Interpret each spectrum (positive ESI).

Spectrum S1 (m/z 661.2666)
# main peaks
70.0652 [C4H8N+]	86.0962 [C5H12N+]	88.0392 [C3H6NO2+]	130.0496 [C5H8NO3+]	158.0448 [C6H8NO4+]	231.0608 [C8H11N2O6+]	388.0980 [C14H18N3O10+]	473.1875	501.1812 [C20H29N4O11+]
# other peaks
203.0663 [C7H11N2O5+]
Call: C26H41N6O14+; most likely C26H40N6O14 as [M+H]+. No structure assigned. Class: Carboxylic acids and derivatives. Eluted at 3.7 min.
Candidates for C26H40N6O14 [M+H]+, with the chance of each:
  0.20 CCC(C)C(NC(=O)C(CC(=O)O)NC(=O)C(CC(=O)O)NC(=O)C(CC(=O)O)NC(C)=O)C(=O)NC(C)C(=O)NC(C)C(=O)O (in silico)
  0.80 other

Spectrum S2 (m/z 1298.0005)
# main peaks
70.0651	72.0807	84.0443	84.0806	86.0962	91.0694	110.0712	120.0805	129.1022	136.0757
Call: Low-mass fragments fit 136.0757 C8H10NO+, 129.1022 C6H13N2O+, 120.0805 C8H10N+, 110.0712 C5H8N3+, 86.0962 C5H12N+, 84.0806 C5H10N+, 84.0443 C4H6NO+, 72.0807 C4H10N+, 70.0651 C4H8N+. Eluted at 4.9 min.

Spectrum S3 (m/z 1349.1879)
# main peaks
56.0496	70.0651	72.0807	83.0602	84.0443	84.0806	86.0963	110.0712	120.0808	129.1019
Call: Low-mass fragments fit 129.1019 C6H13N2O+, 120.0808 C8H10N+, 110.0712 C5H8N3+, 86.0963 C5H12N+, 84.0806 C5H10N+, 84.0443 C4H6NO+, 83.0602 C4H7N2+, 72.0807 C4H10N+, 70.0651 C4H8N+, 56.0496 C3H6N+. Eluted at 4.9 min.

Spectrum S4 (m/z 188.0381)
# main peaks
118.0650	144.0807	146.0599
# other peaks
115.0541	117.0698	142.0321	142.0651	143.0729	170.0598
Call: Likely calcium adduct ion: CaC9H10NO+. Eluted at 2.6 min.

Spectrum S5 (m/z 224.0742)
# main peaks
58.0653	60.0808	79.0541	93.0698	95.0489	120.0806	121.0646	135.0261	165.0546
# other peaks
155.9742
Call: Low-mass fragments fit 121.0646 C8H9O+, 120.0806 C8H10N+, 95.0489 C6H7O+, 93.0698 C7H9+, 79.0541 C6H7+, 60.0808 C3H10N+, 58.0653 C3H8N+. Eluted at 4.0 min.

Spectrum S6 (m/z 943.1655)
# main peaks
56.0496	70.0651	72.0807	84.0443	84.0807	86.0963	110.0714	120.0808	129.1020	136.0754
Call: Low-mass fragments fit 136.0754 C8H10NO+, 129.1020 C6H13N2O+, 120.0808 C8H10N+, 110.0714 C5H8N3+, 86.0963 C5H12N+, 84.0807 C5H10N+, 84.0443 C4H6NO+, 72.0807 C4H10N+, 70.0651 C4H8N+, 56.0496 C3H6N+. Eluted at 5.0 min.

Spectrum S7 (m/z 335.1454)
# main peaks
84.0807 [C5H10N+]	101.0419 [C5H9S+]	127.0580 [C7H11S+]	161.0451 [C7H13S2+ from *CCCCC1CCSS1]	189.0398 [C8H13OS2+ from *C(=O)CCCCC1CCSS1]	272.1130 [C13H22NOS2+ loss of CH5NO2]	335.1452 [C14H27N2O3S2+ (precursor)]
# other peaks
93.0695 [C7H9+]	130.0864 [C6H12NO2+ from *CCCCC(N)C(=O)O]	171.0292 [C8H11S2+]
Call: Likely Lipoyllysine, NC(CCCCNC(=O)CCCCC1CCSS1)C(=O)O (C14H26N2O3S2, [M+H]+). Class: Dithiolanes. Eluted at 4.4 min.
Candidates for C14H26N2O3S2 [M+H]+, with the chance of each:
  0.72 Lipoyllysine, NC(CCCCNC(=O)CCCCC1CCSS1)C(=O)O
  0.04 6-amino-2-[5-(dithiolan-3-yl)pentanoylamino]hexanoic acid, NCCCCC(NC(=O)CCCCC1CCSS1)C(=O)O
  0.24 other

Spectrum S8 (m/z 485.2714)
# main peaks
70.0651 [C4H8N+]	72.0807 [C4H10N+]	169.0967 [C8H13N2O2+]	258.1446 [C11H20N3O4+]
# other peaks
91.0680	141.1020 [C7H13N2O+]	193.9431	228.7345	280.2435	463.1892
Call: C21H37N6O7+; most likely C21H36N6O7 as [M+H]+. No structure assigned. Eluted at 3.4 min.
Candidates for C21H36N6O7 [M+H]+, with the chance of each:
  0.18 CC(NC(=O)C(C)NC(=O)C1CCCN1C(=O)C(CCC(N)=O)NC(=O)C(N)C(C)C)C(=O)O (in silico)
  0.82 other

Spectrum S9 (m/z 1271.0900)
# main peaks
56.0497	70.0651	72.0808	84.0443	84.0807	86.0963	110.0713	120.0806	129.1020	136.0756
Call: Low-mass fragments fit 136.0756 C8H10NO+, 129.1020 C6H13N2O+, 120.0806 C8H10N+, 110.0713 C5H8N3+, 86.0963 C5H12N+, 84.0807 C5H10N+, 84.0443 C4H6NO+, 72.0808 C4H10N+, 70.0651 C4H8N+, 56.0497 C3H6N+. Eluted at 4.9 min.

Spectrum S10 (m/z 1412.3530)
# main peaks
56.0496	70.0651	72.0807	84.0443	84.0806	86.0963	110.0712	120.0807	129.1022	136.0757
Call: Low-mass fragments fit 136.0757 C8H10NO+, 129.1022 C6H13N2O+, 120.0807 C8H10N+, 110.0712 C5H8N3+, 86.0963 C5H12N+, 84.0806 C5H10N+, 84.0443 C4H6NO+, 72.0807 C4H10N+, 70.0651 C4H8N+, 56.0496 C3H6N+. Eluted at 5.0 min.

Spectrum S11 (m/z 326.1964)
# main peaks
85.0283 [C4H5O2+]	91.0539 [C7H7+]	119.0853 [C9H11+]	147.0800 [C10H11O+]	326.1956 [C17H28NO5+ (precursor)]
# other peaks
79.0541 [C6H7+]	165.0912 [C10H13O2+]	209.0433	254.2368	276.6993
Call: Tentative composition C17H28NO5+. Class: Fatty Acyls. Eluted at 3.9 min.

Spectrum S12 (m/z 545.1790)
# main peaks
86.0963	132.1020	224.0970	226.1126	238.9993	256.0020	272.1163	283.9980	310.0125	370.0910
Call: Low-mass fragments fit 132.1020 C6H14NO2+, 86.0963 C5H12N+. Eluted at 1.1 min.

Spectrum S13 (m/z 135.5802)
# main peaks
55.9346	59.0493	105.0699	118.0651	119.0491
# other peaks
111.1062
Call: Unassigned. Eluted at 4.1 min.

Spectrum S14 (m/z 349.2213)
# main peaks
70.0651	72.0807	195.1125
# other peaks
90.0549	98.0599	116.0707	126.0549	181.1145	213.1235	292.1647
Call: Low-mass fragments fit 126.0549 C6H8NO2+, 98.0599 C5H8NO+, 72.0807 C4H10N+, 70.0651 C4H8N+. Eluted at 3.5 min.

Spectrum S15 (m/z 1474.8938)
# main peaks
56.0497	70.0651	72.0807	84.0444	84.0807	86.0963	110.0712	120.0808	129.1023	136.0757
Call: Low-mass fragments fit 136.0757 C8H10NO+, 129.1023 C6H13N2O+, 120.0808 C8H10N+, 110.0712 C5H8N3+, 86.0963 C5H12N+, 84.0807 C5H10N+, 84.0444 C4H6NO+, 72.0807 C4H10N+, 70.0651 C4H8N+, 56.0497 C3H6N+. Eluted at 4.9 min.

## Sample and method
Organism or sample type: Mus musculus
MS platform: Q Exactive
Preparation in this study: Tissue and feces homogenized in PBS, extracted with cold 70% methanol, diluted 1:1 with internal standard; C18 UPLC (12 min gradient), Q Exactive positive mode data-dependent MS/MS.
Extract: 70% methanol
Genotype: wild type
Material: kidney
Project: BAAT knockout mouse metabolome
